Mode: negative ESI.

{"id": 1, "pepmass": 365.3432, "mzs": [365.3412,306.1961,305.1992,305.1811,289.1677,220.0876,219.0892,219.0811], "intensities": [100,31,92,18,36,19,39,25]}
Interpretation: Tentative composition C24H45O2-. Much of the strong signal is not assigned to this ion. The spectrum may be mixed. Eluted at 588 s.

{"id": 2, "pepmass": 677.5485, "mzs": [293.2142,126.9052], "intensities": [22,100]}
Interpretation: Likely inorganic or metal-containing ion. This scan alone may not settle the call. Eluted at 590 s.

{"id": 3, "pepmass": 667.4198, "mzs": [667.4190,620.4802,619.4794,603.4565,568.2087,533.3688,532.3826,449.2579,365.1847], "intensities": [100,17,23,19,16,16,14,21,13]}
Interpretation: Tentative composition C40H59O8-. This scan alone may not settle the call. Eluted at 591 s.

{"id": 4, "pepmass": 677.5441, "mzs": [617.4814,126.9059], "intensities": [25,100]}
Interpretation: Likely inorganic or metal-containing ion. This scan alone may not settle the call. Eluted at 592 s.

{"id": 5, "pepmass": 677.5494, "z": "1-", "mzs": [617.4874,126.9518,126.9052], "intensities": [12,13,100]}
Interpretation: Likely inorganic or metal-containing ion. This scan alone may not settle the call. Eluted at 593 s.

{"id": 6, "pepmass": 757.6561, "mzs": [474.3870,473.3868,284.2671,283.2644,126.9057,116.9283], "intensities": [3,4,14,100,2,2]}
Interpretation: Formula candidates: C45H89O8-, score 0.60. Assuming C45H89O8-: main product ions: 473.3868 C27H53O6-, 283.2644 C18H35O2-. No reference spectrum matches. Eluted at 593 s.

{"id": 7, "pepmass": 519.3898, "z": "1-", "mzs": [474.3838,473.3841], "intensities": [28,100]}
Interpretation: Ion formula C28H55O8-; adduct and structure open. This scan alone may not settle the call. Eluted at 594 s.
Peak assignments: 473.3841 C27H53O6- (CH2O2 lost)

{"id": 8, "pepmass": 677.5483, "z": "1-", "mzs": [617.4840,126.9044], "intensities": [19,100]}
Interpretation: Likely inorganic or metal-containing ion. This scan alone may not settle the call. Eluted at 595 s.

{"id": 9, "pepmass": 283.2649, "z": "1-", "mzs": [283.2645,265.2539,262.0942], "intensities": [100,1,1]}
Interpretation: C18H35O2-; most likely C18H36O2 as [M-H]-. No structure assigned. This scan alone may not settle the call. Eluted at 597 s.
Peak assignments: 265.2539 C18H33O- (H2O lost) | 283.2645 C18H35O2- precursor

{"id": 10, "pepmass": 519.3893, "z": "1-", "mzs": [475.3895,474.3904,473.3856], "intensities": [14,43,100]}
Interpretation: Ion formula C28H55O8-; adduct and structure open. This scan alone may not settle the call. Eluted at 599 s.
Peak assignments: 473.3856 C27H53O6- (CH2O2 lost)

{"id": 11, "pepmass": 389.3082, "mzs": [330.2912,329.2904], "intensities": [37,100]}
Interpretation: Ion formula C25H41O3-; adduct and structure open. This scan alone may not settle the call. Much of the strong signal is not assigned to this ion. Eluted at 599 s.

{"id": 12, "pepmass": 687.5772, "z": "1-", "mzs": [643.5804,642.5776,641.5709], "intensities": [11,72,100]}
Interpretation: Likely inorganic or metal-containing ion. Eluted at 601 s.

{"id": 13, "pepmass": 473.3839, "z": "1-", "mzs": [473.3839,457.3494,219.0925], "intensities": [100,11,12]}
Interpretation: Tentative composition C27H53O6-. Another ion of the same compound would help confirm this. Eluted at 601 s.

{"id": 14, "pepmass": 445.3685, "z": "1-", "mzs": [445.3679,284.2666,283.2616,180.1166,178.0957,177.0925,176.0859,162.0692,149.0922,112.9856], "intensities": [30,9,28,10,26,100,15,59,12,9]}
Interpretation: [M-H]- of C29H50O3; a weak lead is Tocopherylquinone, CC1=C(C)C(=O)C(CCC(C)(O)CCCC(C)CCCC(C)CCCC(C)C)=C(C)C1=O or something close to it. This scan alone may not settle the call. Eluted at 602 s.
Peak assignments: 162.0692 C10H10O2-• | 177.0925 C11H13O2- | 445.3679 C29H49O3- precursor
Possible structures for C29H50O3 [M-H]- (probability): 51% Tocopherylquinone, CC1=C(C)C(=O)C(CCC(C)(O)CCCC(C)CCCC(C)CCCC(C)C)=C(C)C1=O | 11% CCCCCCCCCCCCCCCCC(C)(O)CCC1=C(C)C(=O)C(C)=C(C)C1=O | 4% CC1=C(C)C2(O)OC(C)(CCCC(C)CCCC(C)CCCC(C)C)CCC2=C(C)C1=O | 4% Cc1c(C)c2c(c(C)c1O)CCC(C)(CCCC(C)CCCC(C)CCCC(C)(C)O)O2 | 30% none of these

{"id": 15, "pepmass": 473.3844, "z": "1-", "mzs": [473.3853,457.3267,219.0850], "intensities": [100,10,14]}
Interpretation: Tentative composition C27H53O6-. Another ion of the same compound would help confirm this. Eluted at 603 s.

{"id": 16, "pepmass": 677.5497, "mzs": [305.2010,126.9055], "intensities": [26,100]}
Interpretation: Likely inorganic or metal-containing ion. This scan alone may not settle the call. Eluted at 604 s.

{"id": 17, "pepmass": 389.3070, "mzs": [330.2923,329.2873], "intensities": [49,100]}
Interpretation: Tentative composition C25H41O3-. This scan alone may not settle the call. Eluted at 606 s.

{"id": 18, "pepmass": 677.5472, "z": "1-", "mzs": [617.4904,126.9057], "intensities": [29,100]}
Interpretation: Likely inorganic or metal-containing ion. This scan alone may not settle the call. Eluted at 607 s.

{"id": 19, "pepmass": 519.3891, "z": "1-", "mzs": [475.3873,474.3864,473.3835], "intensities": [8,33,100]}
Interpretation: Tentative composition C28H55O8-. Eluted at 608 s.
Peak assignments: 473.3835 C27H53O6- (CH2O2 lost)

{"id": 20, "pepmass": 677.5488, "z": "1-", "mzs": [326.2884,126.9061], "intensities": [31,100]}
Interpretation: Likely inorganic or metal-containing ion. This scan alone may not settle the call. Eluted at 610 s.

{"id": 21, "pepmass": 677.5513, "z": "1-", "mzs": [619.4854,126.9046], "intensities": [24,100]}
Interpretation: Tentative composition C39H78ClO6-. Another ion of the same compound would help confirm this. Much of the strong signal is not assigned to this ion. Eluted at 612 s.

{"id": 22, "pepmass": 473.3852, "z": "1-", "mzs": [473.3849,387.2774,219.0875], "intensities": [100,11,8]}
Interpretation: Tentative composition C27H53O6-. Another ion of the same compound would help confirm this. Eluted at 612 s.

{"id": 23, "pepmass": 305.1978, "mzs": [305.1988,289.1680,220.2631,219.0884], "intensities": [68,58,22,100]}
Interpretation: Tentative composition C15H29O6-. This scan alone may not settle the call. Eluted at 614 s.
Peak assignments: 219.0884 C9H15O6- (C6H14 lost) | 305.1988 C15H29O6- precursor

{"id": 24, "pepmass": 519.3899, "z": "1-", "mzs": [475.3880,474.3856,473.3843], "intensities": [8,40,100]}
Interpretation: Tentative composition C28H55O8-. Eluted at 614 s.
Peak assignments: 473.3843 C27H53O6- (CH2O2 lost)

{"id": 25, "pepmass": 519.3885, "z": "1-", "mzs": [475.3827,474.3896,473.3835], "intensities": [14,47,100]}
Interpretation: Ion formula C28H55O8-; adduct and structure open. This scan alone may not settle the call. Eluted at 616 s.
Peak assignments: 473.3835 C27H53O6- (CH2O2 lost)

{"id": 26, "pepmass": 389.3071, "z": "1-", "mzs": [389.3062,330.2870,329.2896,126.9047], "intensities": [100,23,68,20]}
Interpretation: Ion formula C25H41O3-; adduct and structure open. This scan alone may not settle the call. Much of the strong signal is not assigned to this ion. Eluted at 616 s.

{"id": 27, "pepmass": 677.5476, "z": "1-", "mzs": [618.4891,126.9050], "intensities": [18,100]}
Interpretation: Likely inorganic or metal-containing ion. This scan alone may not settle the call. Eluted at 616 s.

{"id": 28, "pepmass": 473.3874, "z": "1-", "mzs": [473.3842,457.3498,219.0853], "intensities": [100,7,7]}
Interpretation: Tentative composition C27H53O6-. This scan alone may not settle the call. Eluted at 618 s.

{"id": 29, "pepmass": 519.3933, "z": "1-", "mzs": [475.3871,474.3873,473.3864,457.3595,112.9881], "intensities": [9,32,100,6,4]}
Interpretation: Tentative composition C28H55O8-. Eluted at 618 s.
Peak assignments: 112.9881 C4HO4- | 473.3864 C27H53O6- (CH2O2 lost)

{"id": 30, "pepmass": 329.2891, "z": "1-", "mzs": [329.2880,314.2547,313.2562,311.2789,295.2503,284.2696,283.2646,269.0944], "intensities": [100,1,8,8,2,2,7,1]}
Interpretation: Tentative composition C20H41OS-. This scan alone may not settle the call. Eluted at 621 s.
Peak assignments: 311.2789 C20H39S- (H2O lost) | 313.2562 C19H37OS- (CH4 lost) | 329.2880 C20H41OS- precursor

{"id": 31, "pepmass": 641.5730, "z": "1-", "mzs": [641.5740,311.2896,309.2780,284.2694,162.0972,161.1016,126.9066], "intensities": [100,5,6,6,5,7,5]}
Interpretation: Tentative composition C39H77O6-. This scan alone may not settle the call. Eluted at 623 s.

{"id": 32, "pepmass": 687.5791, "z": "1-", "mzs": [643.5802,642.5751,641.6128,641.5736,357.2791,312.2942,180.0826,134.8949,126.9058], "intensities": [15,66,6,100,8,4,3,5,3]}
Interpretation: Likely inorganic or metal-containing ion. Eluted at 625 s.

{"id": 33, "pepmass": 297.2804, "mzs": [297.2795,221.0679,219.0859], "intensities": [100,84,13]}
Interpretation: Tentative composition C19H37O2-. Eluted at 625 s.

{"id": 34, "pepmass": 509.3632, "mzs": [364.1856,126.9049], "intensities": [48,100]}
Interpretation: Tentative composition C27H54ClO6-. Another ion of the same compound would help confirm this. Much of the strong signal is not assigned to this ion. Eluted at 625 s.

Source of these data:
Source: Asparagopsis taxiformis
Instrument: Bruker timsTOF
Sample: material: gametophyte thalli; sampling year: 2021; time: Winter; chromatography: Reversed phase; Phenomenex Kinetex C18 (50 x 2.1mm,1.7um); site: Shikmona
Title: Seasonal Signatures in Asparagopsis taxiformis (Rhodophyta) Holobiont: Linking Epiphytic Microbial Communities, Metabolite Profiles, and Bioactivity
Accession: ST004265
